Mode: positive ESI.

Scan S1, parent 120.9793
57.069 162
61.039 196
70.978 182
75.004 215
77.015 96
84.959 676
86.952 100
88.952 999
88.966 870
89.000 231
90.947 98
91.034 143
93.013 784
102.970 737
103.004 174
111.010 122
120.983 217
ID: Mass differences fit CH4O to 88.952. It comes off at 8.9 min.

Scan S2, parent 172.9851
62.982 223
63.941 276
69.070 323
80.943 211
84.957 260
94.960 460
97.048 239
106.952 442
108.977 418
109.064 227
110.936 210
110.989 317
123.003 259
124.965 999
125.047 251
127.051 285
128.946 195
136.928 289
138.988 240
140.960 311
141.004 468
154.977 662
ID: No annotation. It comes off at 9.0 min.

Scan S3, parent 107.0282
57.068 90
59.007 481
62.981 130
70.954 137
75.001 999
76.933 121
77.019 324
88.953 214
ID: Mass differences fit CH2O to 77.019, CH4O to 75.001. It comes off at 8.9 min.

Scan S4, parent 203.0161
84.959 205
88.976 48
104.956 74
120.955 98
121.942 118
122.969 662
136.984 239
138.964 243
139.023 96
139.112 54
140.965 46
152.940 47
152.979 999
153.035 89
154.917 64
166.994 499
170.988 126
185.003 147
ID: Likely inorganic or metal-containing ion. It comes off at 9.0 min.

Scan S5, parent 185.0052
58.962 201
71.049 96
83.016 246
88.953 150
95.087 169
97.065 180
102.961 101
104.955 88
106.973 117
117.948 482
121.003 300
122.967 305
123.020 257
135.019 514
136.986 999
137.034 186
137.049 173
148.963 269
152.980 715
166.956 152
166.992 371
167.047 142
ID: Best ion formula, uncertain: C5H6NaO6+. A better scan would help confirm this. Some main peaks are unassigned, so the spectrum may be mixed. It comes off at 9.1 min.

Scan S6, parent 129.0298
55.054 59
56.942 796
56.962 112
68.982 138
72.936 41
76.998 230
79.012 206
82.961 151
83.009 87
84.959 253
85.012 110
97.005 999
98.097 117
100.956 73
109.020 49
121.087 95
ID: No confident match or formula. It comes off at 9.4 min.

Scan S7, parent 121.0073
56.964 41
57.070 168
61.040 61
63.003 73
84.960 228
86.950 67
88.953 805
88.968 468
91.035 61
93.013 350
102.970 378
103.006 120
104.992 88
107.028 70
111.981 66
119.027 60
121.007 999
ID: Likely inorganic or metal-containing ion. It comes off at 9.5 min.

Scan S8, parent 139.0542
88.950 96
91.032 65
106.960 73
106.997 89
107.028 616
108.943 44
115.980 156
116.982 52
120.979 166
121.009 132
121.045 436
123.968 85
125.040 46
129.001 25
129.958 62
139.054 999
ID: Mass differences fit H2O to 121.045, CH4O to 107.028. It comes off at 9.3 min.

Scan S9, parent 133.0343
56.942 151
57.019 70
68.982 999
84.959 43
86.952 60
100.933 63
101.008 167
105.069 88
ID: Probably not a sample metabolite as such: magnesium adduct ion, MgC3H9O4+. It comes off at 9.5 min.

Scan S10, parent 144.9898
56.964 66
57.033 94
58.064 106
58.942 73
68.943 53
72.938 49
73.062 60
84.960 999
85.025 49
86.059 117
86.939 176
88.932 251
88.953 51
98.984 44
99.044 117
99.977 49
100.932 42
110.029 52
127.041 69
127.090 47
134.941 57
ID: Unassigned. It comes off at 9.3 min.

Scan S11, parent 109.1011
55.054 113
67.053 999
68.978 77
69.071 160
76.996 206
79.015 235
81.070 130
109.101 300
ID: Best ion formula, uncertain: C8H13+. It comes off at 9.5 min.
Assigned peaks: 55.054 C4H7+ loss of C4H6 | 67.053 C5H7+ loss of C3H6 | 69.071 C5H9+ loss of C3H4 | 81.070 C6H9+ loss of C2H4 | 109.101 C8H13+ (precursor)

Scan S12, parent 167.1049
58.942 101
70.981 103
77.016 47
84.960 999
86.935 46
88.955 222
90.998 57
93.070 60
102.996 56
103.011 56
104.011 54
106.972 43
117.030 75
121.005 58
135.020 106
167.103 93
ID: Ion formula C8H16NaO2+; adduct and structure open. This ion alone may not settle the call. Some main peaks are unassigned, so the spectrum may be mixed. It comes off at 9.5 min.

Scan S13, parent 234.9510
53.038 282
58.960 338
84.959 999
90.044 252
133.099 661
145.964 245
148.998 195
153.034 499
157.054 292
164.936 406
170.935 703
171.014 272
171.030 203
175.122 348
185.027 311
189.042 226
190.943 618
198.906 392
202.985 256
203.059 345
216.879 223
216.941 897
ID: Mass differences fit CH2O2 + H2O to 170.935. It comes off at 9.4 min.

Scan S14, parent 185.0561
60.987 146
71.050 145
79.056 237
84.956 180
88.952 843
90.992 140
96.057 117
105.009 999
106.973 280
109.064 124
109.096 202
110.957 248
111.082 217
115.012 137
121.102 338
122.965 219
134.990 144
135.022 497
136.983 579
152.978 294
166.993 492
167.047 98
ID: Best ion formula, uncertain: C7H9N2O4+. A better scan would help confirm this. Some main peaks are unassigned, so the spectrum may be mixed. It comes off at 9.5 min.

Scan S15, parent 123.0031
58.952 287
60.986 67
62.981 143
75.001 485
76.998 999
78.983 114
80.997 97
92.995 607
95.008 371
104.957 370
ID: Mass differences fit CO to 95.008, CH2O2 to 76.998, C2H4O2 to 62.981. It comes off at 9.2 min.

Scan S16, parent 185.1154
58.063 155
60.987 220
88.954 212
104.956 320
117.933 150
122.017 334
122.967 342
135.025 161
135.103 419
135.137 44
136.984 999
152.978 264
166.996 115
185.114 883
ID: Ion formula C8H18NaO3+; adduct and structure open. This ion alone may not settle the call. Some main peaks are unassigned, so the spectrum may be mixed. It comes off at 9.2 min.

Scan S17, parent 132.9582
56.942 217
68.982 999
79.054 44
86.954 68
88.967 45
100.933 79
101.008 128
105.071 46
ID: Likely inorganic or metal-containing ion. It comes off at 9.3 min.

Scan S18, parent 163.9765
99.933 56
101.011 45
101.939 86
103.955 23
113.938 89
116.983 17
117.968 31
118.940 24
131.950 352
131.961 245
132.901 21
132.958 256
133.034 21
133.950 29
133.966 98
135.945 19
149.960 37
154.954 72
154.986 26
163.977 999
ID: Mass differences fit CH2O to 133.966, CH4O to 131.950. It comes off at 8.9 min.

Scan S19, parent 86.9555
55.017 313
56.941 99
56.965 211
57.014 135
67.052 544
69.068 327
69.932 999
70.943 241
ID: Likely inorganic or metal-containing ion. A better scan would help confirm this. It comes off at 8.9 min.

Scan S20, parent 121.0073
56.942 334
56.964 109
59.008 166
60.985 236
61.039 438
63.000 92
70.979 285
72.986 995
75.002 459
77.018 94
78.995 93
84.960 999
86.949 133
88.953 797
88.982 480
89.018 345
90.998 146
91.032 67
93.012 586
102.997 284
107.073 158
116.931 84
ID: Likely inorganic or metal-containing ion. A better scan would help confirm this. It comes off at 8.9 min.

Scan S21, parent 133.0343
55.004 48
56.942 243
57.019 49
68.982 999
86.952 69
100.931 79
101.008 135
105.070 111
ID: Probably not a sample metabolite as such: magnesium adduct ion, MgC3H9O4+. It comes off at 9.0 min.

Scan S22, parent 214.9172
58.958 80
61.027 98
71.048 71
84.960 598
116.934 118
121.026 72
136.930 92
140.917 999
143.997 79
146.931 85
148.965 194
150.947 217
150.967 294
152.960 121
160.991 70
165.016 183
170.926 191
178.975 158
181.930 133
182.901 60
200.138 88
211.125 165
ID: Likely inorganic or metal-containing ion. A better scan would help confirm this. It comes off at 9.3 min.

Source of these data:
Mass spectrometer: 6545 Q-TOF LC/MS
This injection: run type: blank
Study: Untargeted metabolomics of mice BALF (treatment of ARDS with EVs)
Tags: BALF, Mouse, ARDS, Lung inflammation, Extracellular vesicles
